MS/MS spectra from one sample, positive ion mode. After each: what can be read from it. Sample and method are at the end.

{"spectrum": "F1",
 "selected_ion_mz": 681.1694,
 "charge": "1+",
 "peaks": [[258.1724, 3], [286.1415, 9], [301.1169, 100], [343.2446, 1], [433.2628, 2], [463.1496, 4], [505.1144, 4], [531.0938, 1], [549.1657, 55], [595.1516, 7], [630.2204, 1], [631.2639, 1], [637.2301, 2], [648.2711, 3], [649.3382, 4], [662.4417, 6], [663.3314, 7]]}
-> Tentative formulas, best first: C34H30N2NaO12+ (67% of fragment height). Observed at 52.4 min. CE 35.

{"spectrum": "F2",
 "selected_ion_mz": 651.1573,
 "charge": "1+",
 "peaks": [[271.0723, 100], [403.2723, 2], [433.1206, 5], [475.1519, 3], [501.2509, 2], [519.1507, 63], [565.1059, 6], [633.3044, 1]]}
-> The ion is C29H31O17+. A better scan would help confirm this. Some main peaks are unassigned, so the spectrum may be mixed. Observed at 53.5 min. CE 35.

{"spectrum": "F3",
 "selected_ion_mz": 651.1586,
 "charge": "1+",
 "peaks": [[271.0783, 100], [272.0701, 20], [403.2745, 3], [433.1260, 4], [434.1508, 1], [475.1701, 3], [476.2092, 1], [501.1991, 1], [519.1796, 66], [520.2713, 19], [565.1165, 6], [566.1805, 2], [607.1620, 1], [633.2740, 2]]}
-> Best ion formula, uncertain: C29H31O17+. A better scan would help confirm this. Some main peaks are unassigned, so the spectrum may be mixed. Observed at 53.6 min. CE 35.

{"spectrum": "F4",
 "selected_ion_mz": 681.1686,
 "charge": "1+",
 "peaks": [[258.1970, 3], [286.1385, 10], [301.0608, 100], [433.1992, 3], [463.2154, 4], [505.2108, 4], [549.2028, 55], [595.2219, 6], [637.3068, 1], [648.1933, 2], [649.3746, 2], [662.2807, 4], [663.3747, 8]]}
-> Tentative formulas, best first: C25H40NaO16P2+ (78% of fragment height). Observed at 53.4 min. CE 35.

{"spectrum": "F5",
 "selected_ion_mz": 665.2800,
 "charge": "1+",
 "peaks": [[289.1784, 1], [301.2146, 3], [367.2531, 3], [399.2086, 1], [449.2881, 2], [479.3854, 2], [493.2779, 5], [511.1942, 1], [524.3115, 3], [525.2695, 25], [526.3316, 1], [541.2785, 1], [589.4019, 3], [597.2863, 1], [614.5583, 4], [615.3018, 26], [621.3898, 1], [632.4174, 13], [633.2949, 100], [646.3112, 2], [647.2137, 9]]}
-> Tentative formulas, best first: C24H50N4O13PS+ (71% of fragment height). Observed at 53.7 min. CE 35.

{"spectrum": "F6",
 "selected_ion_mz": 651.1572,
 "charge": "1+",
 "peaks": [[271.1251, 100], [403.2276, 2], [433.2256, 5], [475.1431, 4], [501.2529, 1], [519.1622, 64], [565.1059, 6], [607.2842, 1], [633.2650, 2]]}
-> The ion is C29H31O17+. A better scan would help confirm this. Some main peaks are unassigned, so the spectrum may be mixed. Observed at 53.4 min. CE 35.

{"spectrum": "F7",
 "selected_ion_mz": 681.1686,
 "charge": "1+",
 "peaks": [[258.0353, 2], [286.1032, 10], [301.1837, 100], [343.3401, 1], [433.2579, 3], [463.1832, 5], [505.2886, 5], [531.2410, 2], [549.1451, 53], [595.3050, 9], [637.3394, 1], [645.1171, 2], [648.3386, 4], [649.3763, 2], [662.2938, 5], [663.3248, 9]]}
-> Best ion formula, uncertain: C30H33O18+. A better scan would help confirm this. Some main peaks are unassigned, so the spectrum may be mixed. Observed at 54.2 min. CE 35.

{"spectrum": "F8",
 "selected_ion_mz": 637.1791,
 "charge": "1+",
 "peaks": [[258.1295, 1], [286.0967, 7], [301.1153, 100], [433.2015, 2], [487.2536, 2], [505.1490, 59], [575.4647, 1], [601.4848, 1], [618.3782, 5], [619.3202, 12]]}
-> Tentative formulas, best first: C33H30N2NaO10+ (68% of fragment height). Observed at 52.5 min. CE 35.

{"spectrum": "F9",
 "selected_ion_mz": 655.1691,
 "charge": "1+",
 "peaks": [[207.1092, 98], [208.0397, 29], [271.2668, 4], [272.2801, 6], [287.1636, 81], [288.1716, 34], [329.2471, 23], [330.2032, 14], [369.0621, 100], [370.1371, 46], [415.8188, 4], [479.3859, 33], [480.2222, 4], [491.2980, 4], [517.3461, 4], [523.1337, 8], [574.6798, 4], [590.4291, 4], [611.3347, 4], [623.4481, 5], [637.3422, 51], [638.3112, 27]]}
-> No confident match or formula. Observed at 53.7 min. CE 35.

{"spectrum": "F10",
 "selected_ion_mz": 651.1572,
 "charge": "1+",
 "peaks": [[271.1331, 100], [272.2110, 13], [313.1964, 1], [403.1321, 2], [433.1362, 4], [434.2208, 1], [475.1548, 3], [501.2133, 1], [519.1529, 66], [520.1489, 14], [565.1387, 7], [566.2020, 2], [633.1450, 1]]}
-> Unassigned. Observed at 54.0 min. CE 35.

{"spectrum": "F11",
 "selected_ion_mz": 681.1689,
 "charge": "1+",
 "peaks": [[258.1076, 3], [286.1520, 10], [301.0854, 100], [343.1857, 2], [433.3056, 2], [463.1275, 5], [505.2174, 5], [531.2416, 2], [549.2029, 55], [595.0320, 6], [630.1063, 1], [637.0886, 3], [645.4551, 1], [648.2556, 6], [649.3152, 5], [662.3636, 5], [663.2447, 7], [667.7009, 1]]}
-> Best ion formula, uncertain: C30H33O18+. A better scan would help confirm this. Observed at 54.2 min. CE 35.
Structure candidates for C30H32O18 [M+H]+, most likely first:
Chrysoeriol 7-O-(6''-malonyl-apiosyl-glucoside), COc1cc(-c2cc(=O)c3c(O)cc(OC4OC(COC(=O)CC(=O)O)C(O)C(O)C4OC4OCC(O)(CO)C4O)cc3o2)ccc1O 0.28
something else 0.72
Peak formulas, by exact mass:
301.0854: C20H13O3+

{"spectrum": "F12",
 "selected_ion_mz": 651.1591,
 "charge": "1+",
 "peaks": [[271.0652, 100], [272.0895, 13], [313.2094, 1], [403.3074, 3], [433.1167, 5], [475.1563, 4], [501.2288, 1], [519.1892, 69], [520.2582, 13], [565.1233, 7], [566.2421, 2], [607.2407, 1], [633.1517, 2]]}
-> Tentative formulas, best first: C32H33ClNaO11+ (79% of fragment height). Observed at 53.7 min. CE 35.

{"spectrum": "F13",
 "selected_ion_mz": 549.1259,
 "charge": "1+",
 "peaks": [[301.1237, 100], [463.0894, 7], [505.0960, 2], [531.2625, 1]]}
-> Best ion formula, uncertain: C25H25O14+. A better scan would help confirm this. Observed at 52.0 min. CE 35.
Structure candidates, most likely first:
Peonidin 3-(6''-malonyl-glucoside), COc1cc(-c2[o+]c3cc(O)cc(O)c3cc2OC2OC(COC(=O)CC(=O)O)C(O)C(O)C2O)ccc1O as [M]+ 0.11
Chrysoeriol 7-O-(6''-malonyl-glucoside), COc1cc(-c2cc(=O)c3c(O)cc(OC4OC(COC(=O)CC(=O)O)C(O)C(O)C4O)cc3o2)ccc1O as [M+H]+ 0.04
COc1c(OC2OC(COC(=O)CC(=O)O)C(O)C(O)C2O)cc2oc(-c3ccc(O)cc3)cc(=O)c2c1O as [M+H]+ 0.03
COc1c(OC2OC(COC(=O)CC(=O)O)C(O)C(O)C2O)cc2occ(-c3ccc(O)cc3)c(=O)c2c1O as [M+H]+ 0.03
Luteolin 4'-methyl ether 7-(6''-malonylglucoside), COc1ccc(-c2cc(=O)c3c(O)cc(OC4OC(COC(=O)CC(=O)O)C(O)C(O)C4O)cc3o2)cc1O as [M+H]+ 0.03
something else 0.76
Peak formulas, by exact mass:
301.1237: C21H17O2+

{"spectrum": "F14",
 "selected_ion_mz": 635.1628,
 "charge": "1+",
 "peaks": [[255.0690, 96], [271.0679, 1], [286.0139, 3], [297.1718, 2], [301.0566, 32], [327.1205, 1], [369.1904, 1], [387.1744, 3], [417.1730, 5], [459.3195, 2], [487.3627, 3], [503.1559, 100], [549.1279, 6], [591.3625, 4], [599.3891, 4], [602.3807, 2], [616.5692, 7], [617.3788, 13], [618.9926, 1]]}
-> Tentative formulas, best first: C26H35O16S+ (66% of fragment height). Observed at 53.4 min. CE 35.

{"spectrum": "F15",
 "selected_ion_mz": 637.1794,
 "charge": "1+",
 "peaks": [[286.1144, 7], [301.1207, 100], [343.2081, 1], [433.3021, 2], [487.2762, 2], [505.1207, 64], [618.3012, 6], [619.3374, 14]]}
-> Tentative formulas, best first: C33H30N2NaO10+ (67% of fragment height). Observed at 52.5 min. CE 35.

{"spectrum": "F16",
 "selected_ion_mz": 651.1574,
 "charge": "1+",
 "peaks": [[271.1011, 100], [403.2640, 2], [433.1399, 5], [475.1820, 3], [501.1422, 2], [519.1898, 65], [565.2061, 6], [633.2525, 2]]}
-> The ion is C29H31O17+. A better scan would help confirm this. Observed at 53.5 min. CE 35.

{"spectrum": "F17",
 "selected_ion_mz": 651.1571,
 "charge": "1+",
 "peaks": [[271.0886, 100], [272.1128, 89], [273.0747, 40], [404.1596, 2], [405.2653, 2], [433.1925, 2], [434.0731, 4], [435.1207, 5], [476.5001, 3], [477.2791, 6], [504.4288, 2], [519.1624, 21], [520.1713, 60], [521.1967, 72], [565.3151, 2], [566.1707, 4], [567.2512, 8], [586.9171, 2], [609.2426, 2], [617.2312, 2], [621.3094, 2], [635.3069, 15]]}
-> The ion is C29H31O17+. A better scan would help confirm this. Some main peaks are unassigned, so the spectrum may be mixed. Observed at 53.3 min. CE 35.

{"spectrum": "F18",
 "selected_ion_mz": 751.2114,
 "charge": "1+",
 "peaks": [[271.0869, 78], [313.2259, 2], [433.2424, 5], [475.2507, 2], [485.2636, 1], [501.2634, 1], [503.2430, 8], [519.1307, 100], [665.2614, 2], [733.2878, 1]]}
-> Tentative formulas, best first: C36H41NaO14P+ (93% of fragment height). Observed at 51.8 min. CE 35.

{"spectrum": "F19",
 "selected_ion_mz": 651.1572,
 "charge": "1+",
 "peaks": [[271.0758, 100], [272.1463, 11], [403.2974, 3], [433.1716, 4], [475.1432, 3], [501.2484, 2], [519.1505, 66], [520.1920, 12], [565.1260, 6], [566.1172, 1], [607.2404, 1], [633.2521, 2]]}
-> Tentative formulas, best first: C37H26F3N2O4S+ (85% of fragment height). Observed at 54.5 min. CE 35.

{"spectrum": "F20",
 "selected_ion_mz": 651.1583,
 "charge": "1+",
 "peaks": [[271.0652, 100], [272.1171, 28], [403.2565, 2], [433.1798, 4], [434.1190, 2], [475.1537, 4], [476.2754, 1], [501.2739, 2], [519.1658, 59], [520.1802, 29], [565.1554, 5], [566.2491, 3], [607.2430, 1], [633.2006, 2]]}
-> The ion is C29H31O17+. A better scan would help confirm this. Observed at 53.6 min. CE 35.

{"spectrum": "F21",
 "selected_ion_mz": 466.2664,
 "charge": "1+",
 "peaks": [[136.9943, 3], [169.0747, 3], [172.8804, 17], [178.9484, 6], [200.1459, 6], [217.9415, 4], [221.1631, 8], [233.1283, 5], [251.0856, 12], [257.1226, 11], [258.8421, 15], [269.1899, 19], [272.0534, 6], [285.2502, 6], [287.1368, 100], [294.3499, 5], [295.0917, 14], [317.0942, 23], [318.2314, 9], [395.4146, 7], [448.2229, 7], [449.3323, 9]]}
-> Tentative formulas, best first: C20H41N3O7P+ (52% of fragment height). Observed at 51.9 min. CE 35.

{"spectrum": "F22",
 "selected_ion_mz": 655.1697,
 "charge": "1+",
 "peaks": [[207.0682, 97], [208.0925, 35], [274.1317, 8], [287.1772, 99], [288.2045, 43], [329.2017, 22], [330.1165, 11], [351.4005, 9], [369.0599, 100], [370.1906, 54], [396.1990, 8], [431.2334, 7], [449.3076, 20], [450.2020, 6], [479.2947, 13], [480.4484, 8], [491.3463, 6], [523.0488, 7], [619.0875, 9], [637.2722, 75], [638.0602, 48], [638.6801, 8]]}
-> Tentative formulas, best first: C19H36N4O19P+ (66% of fragment height). Observed at 53.7 min. CE 35.

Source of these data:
Listed for the study as a whole: Petroselinum crispum, blank sample
Mass spectrometer: LTQ-FT (Thermo Fisher Scientific)
This injection: treatment: cultivation shelf grown, 15N labeled; tissue: shoot; cultivar: Paramount; organism: Petroselinum crispum
Dataset: LC-MS analysis of parsley
Repository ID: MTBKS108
